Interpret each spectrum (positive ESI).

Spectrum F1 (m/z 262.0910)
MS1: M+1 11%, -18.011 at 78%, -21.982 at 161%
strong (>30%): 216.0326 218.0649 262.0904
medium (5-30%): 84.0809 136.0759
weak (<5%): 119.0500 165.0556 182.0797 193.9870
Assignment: Tentatively Dihydrobiopterin, CC(O)C(O)C1=Nc2c([nH]c(N)nc2=O)NC1 (C9H13N5O3, [M+Na]+). It comes off at 1.9 min. CE 32.
Peaks:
  262.0904 = C9H13N5NaO3+ (precursor)
  218.0649 = C7H9N5NaO2+ (C2H4O lost)
  84.0809 = C5H10N+
Ranked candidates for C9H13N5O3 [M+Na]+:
  Dihydrobiopterin, CC(O)C(O)C1=Nc2c([nH]c(N)nc2=O)NC1: 0.63
  none of these: 0.37

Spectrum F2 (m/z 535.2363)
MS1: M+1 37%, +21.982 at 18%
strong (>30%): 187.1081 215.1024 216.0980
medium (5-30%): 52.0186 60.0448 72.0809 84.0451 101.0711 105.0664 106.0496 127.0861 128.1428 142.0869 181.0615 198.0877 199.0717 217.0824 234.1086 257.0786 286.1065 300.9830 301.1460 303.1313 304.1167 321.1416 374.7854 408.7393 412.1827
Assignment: Small ions: 142.0869 C7H12NO2+, 106.0496 C3H8NO3+, 105.0664 C3H9N2O2+, 101.0711 C4H9N2O+, 72.0809 C4H10N+, 60.0448 C2H6NO+, 52.0186 C3H2N+. No formula scored well. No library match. It comes off at 1.9 min. CE 32.

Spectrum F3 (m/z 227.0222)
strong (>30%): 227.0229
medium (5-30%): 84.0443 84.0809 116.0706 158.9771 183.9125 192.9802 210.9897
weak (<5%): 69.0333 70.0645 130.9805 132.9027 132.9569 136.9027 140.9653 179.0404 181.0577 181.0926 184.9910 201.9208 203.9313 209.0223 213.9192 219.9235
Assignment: Likely inorganic or metal-containing ion. It comes off at 1.9 min. CE 32.

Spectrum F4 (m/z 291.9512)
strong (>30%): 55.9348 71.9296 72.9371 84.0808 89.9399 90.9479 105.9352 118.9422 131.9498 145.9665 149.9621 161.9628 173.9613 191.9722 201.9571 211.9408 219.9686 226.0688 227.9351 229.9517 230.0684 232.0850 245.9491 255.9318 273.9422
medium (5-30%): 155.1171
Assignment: Likely inorganic or metal-containing ion. It comes off at 1.9 min. CE 32.

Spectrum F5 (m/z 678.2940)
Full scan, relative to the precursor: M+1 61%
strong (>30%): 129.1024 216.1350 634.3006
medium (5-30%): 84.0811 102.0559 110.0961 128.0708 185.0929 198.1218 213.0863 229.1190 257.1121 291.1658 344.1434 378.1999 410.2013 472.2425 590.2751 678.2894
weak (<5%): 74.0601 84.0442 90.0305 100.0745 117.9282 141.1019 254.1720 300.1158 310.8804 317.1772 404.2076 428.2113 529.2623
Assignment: Small ions: 129.1024 C6H13N2O+, 128.0708 C6H10NO2+, 110.0961 C7H12N+, 84.0811 C5H10N+. Often a marker: 84.0811 (lysine or pipecolate immonium); isomers are possible. Formula candidates: C36H42F2N5O4S+ 0.09. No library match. It comes off at 1.9 min. CE 32.

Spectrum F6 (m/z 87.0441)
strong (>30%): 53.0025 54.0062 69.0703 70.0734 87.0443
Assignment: Best ion formula, uncertain: C4H7O2+. The spectrum may be mixed. It comes off at 1.9 min. CE 32.

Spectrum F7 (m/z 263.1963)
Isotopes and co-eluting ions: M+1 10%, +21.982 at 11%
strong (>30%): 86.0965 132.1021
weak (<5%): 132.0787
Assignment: Best ion formula, uncertain: C12H27N2O4+. Class: Carboxylic acids and derivatives. It comes off at 1.9 min. CE 32.
Peaks:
  132.1021 = C6H14NO2+
  86.0965 = C5H12N+

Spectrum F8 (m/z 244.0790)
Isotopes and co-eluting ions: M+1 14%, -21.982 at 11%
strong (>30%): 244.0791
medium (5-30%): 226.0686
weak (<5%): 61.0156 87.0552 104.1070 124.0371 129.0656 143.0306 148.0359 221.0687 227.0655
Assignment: Tentatively N-Acetyl-D-Mannosamine, CC(=O)NC(C=O)C(O)C(O)C(O)CO (C8H15NO6, [M+Na]+). It comes off at 1.9 min. CE 32.
Peaks:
  244.0791 = C8H15NNaO6+ (precursor)
  226.0686 = C8H13NNaO5+ (H2O lost)
  143.0306 = C4H8NaO4+
  124.0371 = C4H7NNaO2+
Ranked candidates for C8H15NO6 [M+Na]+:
  N-Acetyl-D-Mannosamine, CC(=O)NC(C=O)C(O)C(O)C(O)CO: 0.67
  N-acetylglucosamine, CC(=O)NC1C(O)OC(CO)C(O)C1O: 0.07
  none of these: 0.26

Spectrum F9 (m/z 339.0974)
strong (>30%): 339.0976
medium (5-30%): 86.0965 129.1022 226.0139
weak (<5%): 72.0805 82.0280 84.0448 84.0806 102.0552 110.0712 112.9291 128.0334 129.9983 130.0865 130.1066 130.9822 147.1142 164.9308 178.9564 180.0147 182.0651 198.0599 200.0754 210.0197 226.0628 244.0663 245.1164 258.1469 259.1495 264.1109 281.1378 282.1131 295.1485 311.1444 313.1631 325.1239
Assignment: Small ions: 130.0865 C6H12NO2+, 129.1022 C6H13N2O+, 102.0552 C4H8NO2+, 86.0965 C5H12N+, 84.0806 C5H10N+, 84.0448 C4H6NO+, 72.0805 C4H10N+. Often a marker: 86.0965 (leucine or isoleucine immonium), 84.0448 (glutamate or glutamine fragment); isomers are possible. No formula scored well. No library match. The spectrum may be mixed. It comes off at 1.9 min. CE 32.

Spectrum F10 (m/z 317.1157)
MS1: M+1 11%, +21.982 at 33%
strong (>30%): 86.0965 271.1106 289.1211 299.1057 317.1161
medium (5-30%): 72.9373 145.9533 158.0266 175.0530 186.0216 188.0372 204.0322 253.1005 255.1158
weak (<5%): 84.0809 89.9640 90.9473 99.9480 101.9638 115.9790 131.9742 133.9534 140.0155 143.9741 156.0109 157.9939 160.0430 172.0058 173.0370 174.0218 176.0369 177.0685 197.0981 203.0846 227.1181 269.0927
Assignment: Likely iron adduct ion: FeC12H25N2O4+. It comes off at 1.9 min. CE 32.

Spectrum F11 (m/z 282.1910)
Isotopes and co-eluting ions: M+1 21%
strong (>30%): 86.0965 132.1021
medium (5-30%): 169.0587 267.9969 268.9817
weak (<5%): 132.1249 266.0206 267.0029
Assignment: C12H28NO6+; most likely C12H27NO6 as [M+H]+. No structure assigned. This scan alone may not settle the call. It comes off at 1.9 min. CE 32.
Peaks:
  132.1021 = C6H14NO2+
  86.0965 = C5H12N+
Ranked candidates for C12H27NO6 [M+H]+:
  OCCOCCOCCOCCN(CCO)CCO: 0.13
  OCCOCCNCCOCCOCCOCCO: 0.05
  none of these: 0.82

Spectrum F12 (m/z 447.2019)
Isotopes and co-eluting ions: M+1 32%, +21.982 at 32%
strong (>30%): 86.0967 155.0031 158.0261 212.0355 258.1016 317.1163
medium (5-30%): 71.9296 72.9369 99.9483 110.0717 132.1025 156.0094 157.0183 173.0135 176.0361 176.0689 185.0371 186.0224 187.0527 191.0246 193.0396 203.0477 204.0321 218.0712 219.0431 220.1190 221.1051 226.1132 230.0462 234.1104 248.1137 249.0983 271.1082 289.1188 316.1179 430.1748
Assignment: Likely iron adduct ion: FeC18H37N3O6+. It comes off at 1.9 min. CE 32.

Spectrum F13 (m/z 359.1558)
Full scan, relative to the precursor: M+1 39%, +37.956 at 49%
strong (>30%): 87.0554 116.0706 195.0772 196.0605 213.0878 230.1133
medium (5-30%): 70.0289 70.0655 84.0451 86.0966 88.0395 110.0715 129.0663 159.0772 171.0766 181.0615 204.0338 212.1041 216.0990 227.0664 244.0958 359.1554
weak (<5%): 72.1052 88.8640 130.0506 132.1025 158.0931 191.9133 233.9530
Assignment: Precursor loses C5H7NO3 to 230.1133. Small ions: 171.0766 C7H11N2O3+, 129.0663 C5H9N2O2+, 116.0706 C5H10NO2+, 110.0715 C5H8N3+, 88.0395 C3H6NO2+, 87.0554 C3H7N2O+, 86.0966 C5H12N+, 70.0655 C4H8N+, 70.0289 C3H4NO+. No formula scored well. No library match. It comes off at 1.9 min. CE 32.

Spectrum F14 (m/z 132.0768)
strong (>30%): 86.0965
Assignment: Best ion formula, uncertain: C4H10N3O2+. Much of the strong signal is not assigned to this ion. The spectrum may be mixed. It comes off at 1.9 min. CE 32.

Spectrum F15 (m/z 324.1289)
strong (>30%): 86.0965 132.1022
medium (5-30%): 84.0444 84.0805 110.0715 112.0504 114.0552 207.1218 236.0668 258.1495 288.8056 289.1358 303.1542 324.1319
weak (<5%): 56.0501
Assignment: Small ions: 132.1022 C6H14NO2+, 114.0552 C5H8NO2+, 112.0504 C4H6N3O+, 110.0715 C5H8N3+, 86.0965 C5H12N+, 84.0805 C5H10N+, 84.0444 C4H6NO+. Often a marker: 110.0715 (histidine immonium), 86.0965 (leucine or isoleucine immonium), 84.0805 (lysine or pipecolate immonium); isomers are possible. No formula scored well. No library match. The spectrum may be mixed. It comes off at 1.9 min. CE 32.

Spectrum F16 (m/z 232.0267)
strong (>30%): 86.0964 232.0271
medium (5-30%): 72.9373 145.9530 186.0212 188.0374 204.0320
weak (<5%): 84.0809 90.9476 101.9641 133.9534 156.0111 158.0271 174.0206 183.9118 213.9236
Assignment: Likely inorganic or metal-containing ion. This scan alone may not settle the call. It comes off at 1.9 min. CE 32.

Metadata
Organism: Homo sapiens
Acquired on: Thermo Q Exactive HF-X Orbitrap
Sample metadata: birth outcome: Not-live birth; clinical group: normal semen quality; material: seminal plasma; seminal quality: NSQ; chromatography: Reversed phase; Acquity UPLC HSS T3 C18 (100 x 2.1mm, 1.8um)
Dataset: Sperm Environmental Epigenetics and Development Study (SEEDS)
